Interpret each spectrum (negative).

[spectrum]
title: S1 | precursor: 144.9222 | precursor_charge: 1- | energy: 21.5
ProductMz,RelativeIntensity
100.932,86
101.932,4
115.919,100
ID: Reads as inorganic or metal-containing ion. (p = 0.80). It comes off at 3.5 min.

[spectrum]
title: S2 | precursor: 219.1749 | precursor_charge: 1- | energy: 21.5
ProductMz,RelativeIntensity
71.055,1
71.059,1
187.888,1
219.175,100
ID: Tentative composition C15H23O-. A better scan would help confirm this. It comes off at 3.5 min.

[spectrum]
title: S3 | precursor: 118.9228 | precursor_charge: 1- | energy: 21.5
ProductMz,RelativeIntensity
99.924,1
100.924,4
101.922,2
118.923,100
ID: Reads as inorganic or metal-containing ion. (p = 0.80). It comes off at 3.6 min.

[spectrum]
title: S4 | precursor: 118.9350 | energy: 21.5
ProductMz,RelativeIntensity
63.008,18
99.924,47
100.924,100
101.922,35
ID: Reads as inorganic or metal-containing ion. A better scan would help confirm this. (p = 0.78) The spectrum may be mixed. It comes off at 3.5 min.

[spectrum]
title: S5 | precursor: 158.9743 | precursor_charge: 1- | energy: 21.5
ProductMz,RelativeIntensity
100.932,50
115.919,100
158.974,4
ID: Reads as inorganic or metal-containing ion. (p = 0.80). It comes off at 3.6 min.

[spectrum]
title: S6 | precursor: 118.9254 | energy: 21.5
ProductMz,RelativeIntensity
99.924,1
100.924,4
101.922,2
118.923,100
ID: Reads as inorganic or metal-containing ion. (p = 0.80). It comes off at 3.6 min.

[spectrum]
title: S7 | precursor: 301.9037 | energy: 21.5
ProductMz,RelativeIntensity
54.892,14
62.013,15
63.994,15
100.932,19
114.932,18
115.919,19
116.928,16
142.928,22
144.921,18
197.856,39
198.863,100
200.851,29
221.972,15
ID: Reads as inorganic or metal-containing ion. (p = 0.80). It comes off at 3.6 min.

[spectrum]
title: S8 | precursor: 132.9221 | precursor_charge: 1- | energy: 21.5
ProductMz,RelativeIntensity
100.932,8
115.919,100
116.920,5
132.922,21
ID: Reads as inorganic or metal-containing ion. A better scan would help confirm this. (p = 0.76). It comes off at 3.6 min.

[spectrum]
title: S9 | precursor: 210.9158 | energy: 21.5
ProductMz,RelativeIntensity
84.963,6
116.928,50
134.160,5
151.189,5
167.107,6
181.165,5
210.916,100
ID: Reads as inorganic or metal-containing ion. A better scan would help confirm this. (p = 0.78). It comes off at 3.5 min.

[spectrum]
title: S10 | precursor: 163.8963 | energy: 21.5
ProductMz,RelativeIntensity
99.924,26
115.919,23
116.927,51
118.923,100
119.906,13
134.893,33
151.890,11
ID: Reads as inorganic or metal-containing ion. (p = 0.80). It comes off at 3.6 min.

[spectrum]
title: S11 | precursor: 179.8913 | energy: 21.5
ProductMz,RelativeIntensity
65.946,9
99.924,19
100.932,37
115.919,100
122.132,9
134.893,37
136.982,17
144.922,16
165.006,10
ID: Reads as inorganic or metal-containing ion. (p = 0.80). It comes off at 3.6 min.

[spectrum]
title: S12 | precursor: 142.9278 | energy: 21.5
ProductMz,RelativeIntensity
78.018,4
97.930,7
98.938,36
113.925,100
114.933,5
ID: Reads as inorganic or metal-containing ion. A better scan would help confirm this. (p = 0.78). It comes off at 3.6 min.

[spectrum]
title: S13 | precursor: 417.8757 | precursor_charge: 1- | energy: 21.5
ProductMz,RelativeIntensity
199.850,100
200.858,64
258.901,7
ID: Reads as inorganic or metal-containing ion. (p = 0.80). It comes off at 3.6 min.

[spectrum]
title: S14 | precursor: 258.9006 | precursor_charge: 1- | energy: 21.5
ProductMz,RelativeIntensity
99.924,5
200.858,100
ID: Reads as inorganic or metal-containing ion. A better scan would help confirm this. (p = 0.78). It comes off at 3.6 min.

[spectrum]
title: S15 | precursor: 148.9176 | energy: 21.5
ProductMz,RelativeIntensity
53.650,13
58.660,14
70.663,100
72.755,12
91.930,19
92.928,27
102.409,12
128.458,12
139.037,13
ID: Reads as inorganic or metal-containing ion. A better scan would help confirm this. (p = 0.78). It comes off at 3.6 min.

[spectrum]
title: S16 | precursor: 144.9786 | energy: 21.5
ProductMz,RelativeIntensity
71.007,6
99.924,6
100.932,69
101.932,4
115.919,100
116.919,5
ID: Reads as inorganic or metal-containing ion. (p = 0.80) The spectrum may be mixed. It comes off at 3.6 min.

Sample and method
Organism: Solanum lycopersicum
MS platform: Thermo Q Exactive Plus Orbitrap
Study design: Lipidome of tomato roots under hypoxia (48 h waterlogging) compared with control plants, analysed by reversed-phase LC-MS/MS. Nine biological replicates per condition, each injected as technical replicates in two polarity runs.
Sample metadata: strain: Moneymaker; method: C30 reversed phase, negative mode; treatment: hypoxia (48 h waterlogging); extract: isopropanol/chloroform/methanol lipid extraction; material: roots
Title: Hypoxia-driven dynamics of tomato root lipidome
